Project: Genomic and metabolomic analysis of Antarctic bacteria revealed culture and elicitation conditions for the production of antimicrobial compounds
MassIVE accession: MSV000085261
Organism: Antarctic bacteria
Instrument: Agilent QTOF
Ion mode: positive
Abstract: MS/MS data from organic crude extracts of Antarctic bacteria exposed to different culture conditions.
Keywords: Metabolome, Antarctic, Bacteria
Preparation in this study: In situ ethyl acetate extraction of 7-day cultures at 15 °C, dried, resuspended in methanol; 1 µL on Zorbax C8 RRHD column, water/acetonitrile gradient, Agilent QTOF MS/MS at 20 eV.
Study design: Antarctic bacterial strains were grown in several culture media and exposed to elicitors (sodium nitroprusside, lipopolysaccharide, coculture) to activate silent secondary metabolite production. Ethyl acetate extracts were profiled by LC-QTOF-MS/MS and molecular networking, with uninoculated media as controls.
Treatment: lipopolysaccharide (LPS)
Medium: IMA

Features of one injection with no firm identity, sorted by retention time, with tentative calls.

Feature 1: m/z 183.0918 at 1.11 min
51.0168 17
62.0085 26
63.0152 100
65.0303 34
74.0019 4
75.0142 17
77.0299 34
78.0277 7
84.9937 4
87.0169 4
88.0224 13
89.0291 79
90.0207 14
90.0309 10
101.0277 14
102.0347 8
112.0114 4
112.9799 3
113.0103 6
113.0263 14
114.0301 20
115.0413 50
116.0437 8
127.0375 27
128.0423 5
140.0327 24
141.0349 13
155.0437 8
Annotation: Best ion formula, uncertain: C12H11N2+. A better scan would help confirm this. Much of the strong signal is not assigned to this ion.

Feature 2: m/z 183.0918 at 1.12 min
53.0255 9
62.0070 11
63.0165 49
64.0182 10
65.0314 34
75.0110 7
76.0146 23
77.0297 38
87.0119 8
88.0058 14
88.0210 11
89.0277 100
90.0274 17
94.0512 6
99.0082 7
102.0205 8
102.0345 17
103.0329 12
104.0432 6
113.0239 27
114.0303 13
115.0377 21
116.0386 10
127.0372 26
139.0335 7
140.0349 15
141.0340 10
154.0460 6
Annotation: Best ion formula, uncertain: C12H11N2+. A better scan would help confirm this. Much of the strong signal is not assigned to this ion.

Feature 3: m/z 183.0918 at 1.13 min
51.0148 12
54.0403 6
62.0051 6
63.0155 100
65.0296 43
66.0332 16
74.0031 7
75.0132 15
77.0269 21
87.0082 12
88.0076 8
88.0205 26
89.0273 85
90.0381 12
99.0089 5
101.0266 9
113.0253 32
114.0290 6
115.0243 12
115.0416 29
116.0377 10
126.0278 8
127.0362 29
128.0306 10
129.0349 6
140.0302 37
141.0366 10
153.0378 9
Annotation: Best ion formula, uncertain: C12H11N2+. A better scan would help confirm this. Much of the strong signal is not assigned to this ion.

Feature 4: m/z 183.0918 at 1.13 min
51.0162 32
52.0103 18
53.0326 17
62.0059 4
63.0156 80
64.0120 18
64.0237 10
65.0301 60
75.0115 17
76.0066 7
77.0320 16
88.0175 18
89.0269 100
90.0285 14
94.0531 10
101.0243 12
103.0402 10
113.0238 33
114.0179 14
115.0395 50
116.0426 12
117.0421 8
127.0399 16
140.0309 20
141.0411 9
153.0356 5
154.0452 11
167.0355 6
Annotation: Best ion formula, uncertain: C12H11N2+. A better scan would help confirm this. Much of the strong signal is not assigned to this ion.

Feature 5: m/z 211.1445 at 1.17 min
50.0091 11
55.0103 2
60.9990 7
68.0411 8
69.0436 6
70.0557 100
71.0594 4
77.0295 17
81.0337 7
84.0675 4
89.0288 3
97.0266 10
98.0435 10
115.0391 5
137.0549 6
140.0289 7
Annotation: Best ion formula, uncertain: C11H19N2O2+. A better scan would help confirm this. Much of the strong signal is not assigned to this ion.

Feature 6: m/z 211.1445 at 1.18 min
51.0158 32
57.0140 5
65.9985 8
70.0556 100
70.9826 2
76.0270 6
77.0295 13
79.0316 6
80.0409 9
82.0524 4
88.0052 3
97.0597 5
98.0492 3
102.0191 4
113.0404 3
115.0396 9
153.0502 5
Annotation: Best ion formula, uncertain: C11H19N2O2+. A better scan would help confirm this. Much of the strong signal is not assigned to this ion.

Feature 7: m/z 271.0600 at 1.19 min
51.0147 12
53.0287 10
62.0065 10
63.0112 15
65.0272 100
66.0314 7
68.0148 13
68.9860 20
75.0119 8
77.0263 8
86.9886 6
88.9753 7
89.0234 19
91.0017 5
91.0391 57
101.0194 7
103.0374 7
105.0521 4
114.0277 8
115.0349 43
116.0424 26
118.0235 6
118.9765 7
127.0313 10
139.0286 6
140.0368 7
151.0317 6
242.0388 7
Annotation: Ion formula C15H11O5+; adduct and structure open. A better scan would help confirm this. Much of the strong signal is not assigned to this ion.

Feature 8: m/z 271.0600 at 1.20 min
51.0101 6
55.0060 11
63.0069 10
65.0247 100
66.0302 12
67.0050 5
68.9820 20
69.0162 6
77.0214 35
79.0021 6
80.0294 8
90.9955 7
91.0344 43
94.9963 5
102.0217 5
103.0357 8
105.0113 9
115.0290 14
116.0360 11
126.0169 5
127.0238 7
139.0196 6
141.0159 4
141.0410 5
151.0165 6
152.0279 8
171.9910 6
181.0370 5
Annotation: Ion formula C15H11O5+; adduct and structure open. A better scan would help confirm this. Much of the strong signal is not assigned to this ion.
